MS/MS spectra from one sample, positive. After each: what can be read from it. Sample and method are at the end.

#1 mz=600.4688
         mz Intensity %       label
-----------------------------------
   327.2023        11.8 C14H31O8+
   257.2482         5.1 C16H33O2+
   207.1301         2.4
   199.2052        10.8  C13H27O+
   177.1130        10.9  C8H17O4+
   141.1640         4.1   C10H21+
   133.0861        51.4  C6H13O3+
   117.0911         6.1  C6H13O2+
    99.1169         6.5    C7H15+
    89.0598        72.1   C4H9O2+
    87.0441         4.6   C4H7O2+
    85.1014       100.0    C6H13+
    71.0859        94.1    C5H11+
    69.0704         2.9
    59.0497        34.7    C3H7O+
    57.0704        78.1     C4H9+
[M+NH4]+ of C30H62O10; a weak lead is CCCCCCCCCCOCC(C)OCC(C)OCCOCCOCCOCCOCCOCCOCCO or something close to it. Class: Organooxygen compounds. Observed at 345 s.
Possible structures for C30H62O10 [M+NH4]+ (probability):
CCCCCCCCCCOCC(C)OCC(C)OCCOCCOCCOCCOCCOCCOCCO, p=0.65
Polidocanol, CCCCCCCCCCCCOCCOCCOCCOCCOCCOCCOCCOCCOCCO, p=0.07
something else, p=0.28

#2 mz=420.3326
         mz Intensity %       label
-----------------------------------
   312.7493        19.2
   305.7924         5.0
   202.1961         5.8
   173.9480         5.4
   171.1382       100.0 C10H19O2+
   158.0411         5.3
    88.0315         5.9
    78.9738         4.7
    57.0704         6.2     C4H9+
Best ion formula, uncertain: C22H46NO6+. Observed at 393 s.
Possible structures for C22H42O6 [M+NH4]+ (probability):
Triethylene glycol bis(2-ethylhexanoate), CCCCC(CC)C(=O)OCCOCCOCCOC(=O)C(CC)CCCC, p=0.14
something else, p=0.86

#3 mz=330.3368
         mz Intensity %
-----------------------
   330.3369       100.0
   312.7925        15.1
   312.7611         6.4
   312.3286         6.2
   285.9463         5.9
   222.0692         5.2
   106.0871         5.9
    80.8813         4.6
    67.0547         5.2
Best ion formula, uncertain: C20H44NO2+. Observed at 325 s.

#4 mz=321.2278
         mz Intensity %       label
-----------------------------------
   312.7660        18.6
   312.7343         7.6
   312.3617         6.5
   255.7489         5.6
   171.1381       100.0 C10H19O2+
   145.1023         6.1   C11H13+
   109.0647         6.7    C7H9O+
    95.0494         8.5    C6H7O+
    71.0758         6.5
    55.0551         5.3     C4H7+
Best ion formula, uncertain: C16H33O6+. Observed at 265 s.
Possible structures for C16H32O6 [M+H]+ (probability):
2-[2-[2-(2-hydroxyethoxy)ethoxy]ethoxy]ethyl octanoate, CCCCCCCC(=O)OCCOCCOCCOCCO, p=0.14
CCCCC(CC)C(=O)OCCOCCOCCOCCO, p=0.05
something else, p=0.81

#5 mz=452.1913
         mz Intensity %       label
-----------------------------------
   401.1258         6.3
   387.1448         9.9 C21H23O7+ (CH7NO2 lost)
   316.1312       100.0 C18H20O5+•
   285.0795         6.6
   185.0811         9.9  C9H13O4+
   167.0705        43.4  C9H11O3+
   138.0634         7.1
   137.0598        23.4   C8H9O2+
Best ion formula, uncertain: C22H30NO9+. This ion alone may not settle the call. Observed at 173 s.

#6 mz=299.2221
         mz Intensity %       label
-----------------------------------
   241.7786         5.4
   240.2554         8.7
   240.2324       100.0
   239.1644         9.0 C14H23O3+ (C3H8O lost)
   233.9439         5.8
   189.1633         7.3   C14H21+
   151.1122         6.6  C10H15O+
   145.1013        11.9   C11H13+
   125.0601         5.2   C7H9O2+
   123.0810         5.7   C8H11O+
   123.0084         5.3
   119.0843         4.6
   111.0807         7.0   C7H11O+
   109.1015        17.1    C8H13+
   107.0855         7.6    C8H11+
    99.0806        25.8   C6H11O+
    99.0440         6.3   C5H7O2+
    97.1014         7.4    C7H13+
    97.0648         5.6    C6H9O+
    95.0856        24.5    C7H11+
    83.0856        10.4    C6H11+
    81.0702        16.4     C6H9+
    71.0859        22.9    C5H11+
    69.0703         6.4     C5H9+
    67.0547        11.8     C5H7+
    60.0449         4.9
    57.0785         5.3
The ion is C17H31O4+. A better scan would help confirm this. Observed at 270 s.

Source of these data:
Organism or sample type: Homo sapiens
Acquired on: Q Exactive
Material: skin swab
Data set: Pharm vs Control Skin study
